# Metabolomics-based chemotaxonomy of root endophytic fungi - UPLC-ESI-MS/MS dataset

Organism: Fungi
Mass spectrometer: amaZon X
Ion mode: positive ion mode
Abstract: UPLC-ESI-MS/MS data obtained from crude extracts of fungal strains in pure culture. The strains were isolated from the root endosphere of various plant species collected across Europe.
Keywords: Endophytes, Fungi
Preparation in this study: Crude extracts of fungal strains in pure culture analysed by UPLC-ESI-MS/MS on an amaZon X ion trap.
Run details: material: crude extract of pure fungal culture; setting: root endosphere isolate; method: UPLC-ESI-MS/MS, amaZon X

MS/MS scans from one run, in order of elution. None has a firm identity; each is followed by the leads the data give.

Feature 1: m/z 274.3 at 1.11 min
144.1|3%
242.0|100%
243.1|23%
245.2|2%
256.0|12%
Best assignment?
Ion formula probably C16H36NO2+.

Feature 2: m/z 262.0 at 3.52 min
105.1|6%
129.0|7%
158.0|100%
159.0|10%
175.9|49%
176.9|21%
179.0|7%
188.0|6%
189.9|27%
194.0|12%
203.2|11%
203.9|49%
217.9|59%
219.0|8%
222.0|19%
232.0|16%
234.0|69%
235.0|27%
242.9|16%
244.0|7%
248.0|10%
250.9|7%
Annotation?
Reads as inorganic or metal-containing ion.

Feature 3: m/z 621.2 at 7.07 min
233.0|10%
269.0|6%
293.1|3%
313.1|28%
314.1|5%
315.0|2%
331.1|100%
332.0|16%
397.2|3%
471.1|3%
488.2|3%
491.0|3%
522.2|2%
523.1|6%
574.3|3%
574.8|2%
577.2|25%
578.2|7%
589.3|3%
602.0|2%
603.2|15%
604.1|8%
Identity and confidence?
Ion formula probably C27H34NaO15+.

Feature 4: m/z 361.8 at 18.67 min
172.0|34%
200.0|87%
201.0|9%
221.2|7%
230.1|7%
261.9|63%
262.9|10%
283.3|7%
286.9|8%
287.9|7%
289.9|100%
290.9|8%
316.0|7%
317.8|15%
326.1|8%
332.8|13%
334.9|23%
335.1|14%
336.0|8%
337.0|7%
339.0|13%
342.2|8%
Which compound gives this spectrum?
Reads as inorganic or metal-containing ion.

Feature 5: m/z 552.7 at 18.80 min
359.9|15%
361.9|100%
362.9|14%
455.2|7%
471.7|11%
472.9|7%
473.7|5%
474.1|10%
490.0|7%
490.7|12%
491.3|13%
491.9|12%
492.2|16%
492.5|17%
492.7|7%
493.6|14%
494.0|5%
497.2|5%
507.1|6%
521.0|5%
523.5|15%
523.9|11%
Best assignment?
Reads as inorganic or metal-containing ion.

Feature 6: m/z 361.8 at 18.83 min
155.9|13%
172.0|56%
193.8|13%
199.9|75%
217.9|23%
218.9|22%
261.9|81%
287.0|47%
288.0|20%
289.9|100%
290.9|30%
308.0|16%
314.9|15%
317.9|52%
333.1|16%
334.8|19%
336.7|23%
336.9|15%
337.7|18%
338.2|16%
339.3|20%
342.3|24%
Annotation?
Reads as inorganic or metal-containing ion.

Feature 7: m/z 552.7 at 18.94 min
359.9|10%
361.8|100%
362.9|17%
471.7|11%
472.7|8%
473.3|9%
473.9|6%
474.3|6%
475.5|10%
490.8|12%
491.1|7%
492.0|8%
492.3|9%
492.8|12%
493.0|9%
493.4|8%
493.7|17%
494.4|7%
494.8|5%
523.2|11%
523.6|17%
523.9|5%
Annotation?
Reads as inorganic or metal-containing ion.

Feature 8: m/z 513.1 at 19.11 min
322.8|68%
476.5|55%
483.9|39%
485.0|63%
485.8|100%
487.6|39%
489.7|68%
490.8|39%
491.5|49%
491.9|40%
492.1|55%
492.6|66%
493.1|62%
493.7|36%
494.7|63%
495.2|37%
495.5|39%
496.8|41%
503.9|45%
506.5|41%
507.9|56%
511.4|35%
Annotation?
Reads as inorganic or metal-containing ion.
